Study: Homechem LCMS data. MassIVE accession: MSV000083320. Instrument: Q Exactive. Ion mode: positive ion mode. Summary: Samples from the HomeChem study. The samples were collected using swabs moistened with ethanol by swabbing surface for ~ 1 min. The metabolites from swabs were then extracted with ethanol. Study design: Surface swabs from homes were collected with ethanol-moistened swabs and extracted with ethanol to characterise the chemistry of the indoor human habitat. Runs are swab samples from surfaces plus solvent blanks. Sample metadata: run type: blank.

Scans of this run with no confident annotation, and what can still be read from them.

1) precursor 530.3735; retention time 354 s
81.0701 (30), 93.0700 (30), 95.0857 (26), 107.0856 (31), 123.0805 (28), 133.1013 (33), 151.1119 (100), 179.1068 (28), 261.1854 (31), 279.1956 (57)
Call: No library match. No formula scored well. Low-mass fragments fit 151.1119 C10H15O+, 107.0856 C8H11+, 95.0857 C7H11+, 93.0700 C7H9+, 81.0701 C6H9+.

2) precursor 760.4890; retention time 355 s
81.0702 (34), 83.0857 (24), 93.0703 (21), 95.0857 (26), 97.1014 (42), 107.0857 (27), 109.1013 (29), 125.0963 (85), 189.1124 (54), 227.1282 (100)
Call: Best ion formula, uncertain: C39H70NO13+. This scan alone may not settle the call.
Annotated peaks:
  227.1282 = C12H19O4+
  189.1124 = C9H17O4+
  109.1013 = C8H13+
  107.0857 = C8H11+
  97.1014 = C7H13+
  95.0857 = C7H11+
  93.0703 = C7H9+
  83.0857 = C6H11+
  81.0702 = C6H9+

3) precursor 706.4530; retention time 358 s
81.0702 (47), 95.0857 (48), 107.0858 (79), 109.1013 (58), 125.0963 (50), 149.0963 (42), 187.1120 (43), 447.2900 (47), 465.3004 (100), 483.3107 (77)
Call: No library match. No formula scored well. Low-mass fragments fit 109.1013 C8H13+, 107.0858 C8H11+, 95.0857 C7H11+, 81.0702 C6H9+.

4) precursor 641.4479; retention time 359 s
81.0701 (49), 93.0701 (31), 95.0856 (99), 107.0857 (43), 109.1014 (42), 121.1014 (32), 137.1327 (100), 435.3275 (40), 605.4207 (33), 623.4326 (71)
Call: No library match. No formula scored well. Low-mass fragments fit 137.1327 C10H17+, 109.1014 C8H13+, 107.0857 C8H11+, 95.0856 C7H11+, 93.0701 C7H9+, 81.0701 C6H9+.

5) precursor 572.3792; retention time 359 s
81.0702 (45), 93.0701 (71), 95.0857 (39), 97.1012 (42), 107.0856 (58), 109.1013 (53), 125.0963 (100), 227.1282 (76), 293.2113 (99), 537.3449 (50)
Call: Ion C30H54NO9+, likely [M+NH4]+ of C30H50O9; structure open. This scan alone may not settle the call.
Annotated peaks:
  537.3449 = C30H49O8+ loss of H2O + NH3
  293.2113 = C18H29O3+
  227.1282 = C12H19O4+
  109.1013 = C8H13+
  107.0856 = C8H11+
  97.1012 = C7H13+
  95.0857 = C7H11+
  93.0701 = C7H9+
  81.0702 = C6H9+

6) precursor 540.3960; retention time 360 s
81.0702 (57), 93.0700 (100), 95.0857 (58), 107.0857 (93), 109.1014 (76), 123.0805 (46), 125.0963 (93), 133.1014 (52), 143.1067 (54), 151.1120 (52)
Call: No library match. No formula scored well. Low-mass fragments fit 151.1120 C10H15O+, 143.1067 C8H15O2+, 109.1014 C8H13+, 107.0857 C8H11+, 95.0857 C7H11+, 93.0700 C7H9+, 81.0702 C6H9+.

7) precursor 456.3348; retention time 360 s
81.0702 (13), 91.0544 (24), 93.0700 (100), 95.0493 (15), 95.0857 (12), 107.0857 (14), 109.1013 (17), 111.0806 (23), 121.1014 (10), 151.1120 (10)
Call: Best ion formula, uncertain: C25H46NO6+. The call may need more than this one scan.
Annotated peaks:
  151.1120 = C10H15O+
  111.0806 = C7H11O+
  109.1013 = C8H13+
  107.0857 = C8H11+
  95.0857 = C7H11+
  95.0493 = C6H7O+
  93.0700 = C7H9+
  91.0544 = C7H7+
  81.0702 = C6H9+

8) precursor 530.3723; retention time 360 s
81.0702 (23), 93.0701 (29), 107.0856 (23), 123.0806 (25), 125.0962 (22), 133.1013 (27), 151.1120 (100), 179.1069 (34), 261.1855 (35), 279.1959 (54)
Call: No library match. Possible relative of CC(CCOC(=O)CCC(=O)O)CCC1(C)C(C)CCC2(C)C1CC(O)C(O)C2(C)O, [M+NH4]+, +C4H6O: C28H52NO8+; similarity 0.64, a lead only. No formula scored well. Low-mass fragments fit 151.1120 C10H15O+, 107.0856 C8H11+, 93.0701 C7H9+, 81.0702 C6H9+.
